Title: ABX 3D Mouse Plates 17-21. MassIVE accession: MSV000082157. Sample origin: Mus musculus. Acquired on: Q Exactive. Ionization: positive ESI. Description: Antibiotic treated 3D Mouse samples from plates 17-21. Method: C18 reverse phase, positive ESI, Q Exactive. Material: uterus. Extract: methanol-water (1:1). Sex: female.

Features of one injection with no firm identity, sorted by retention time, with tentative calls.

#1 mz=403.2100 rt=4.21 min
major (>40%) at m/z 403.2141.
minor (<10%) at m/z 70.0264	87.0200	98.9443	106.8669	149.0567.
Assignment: Ion formula probably C23H31O6+. A better scan would help confirm this.

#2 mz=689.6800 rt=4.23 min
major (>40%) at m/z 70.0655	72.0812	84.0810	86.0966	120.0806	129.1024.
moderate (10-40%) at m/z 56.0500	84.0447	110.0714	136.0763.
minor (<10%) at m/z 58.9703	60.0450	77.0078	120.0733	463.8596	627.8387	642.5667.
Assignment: By mass alone: 136.0763 C8H10NO+, 129.1024 C6H13N2O+, 120.0806 C8H10N+, 110.0714 C5H8N3+, 86.0966 C5H12N+, 84.0810 C5H10N+, 84.0447 C4H6NO+, 72.0812 C4H10N+, 70.0655 C4H8N+, 60.0450 C2H6NO+, 56.0500 C3H6N+.

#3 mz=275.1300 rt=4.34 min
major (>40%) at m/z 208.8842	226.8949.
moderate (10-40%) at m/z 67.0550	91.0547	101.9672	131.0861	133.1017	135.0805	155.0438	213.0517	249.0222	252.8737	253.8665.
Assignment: By mass alone: 133.1017 C10H13+, 131.0861 C10H11+, 91.0547 C7H7+, 67.0550 C5H7+.
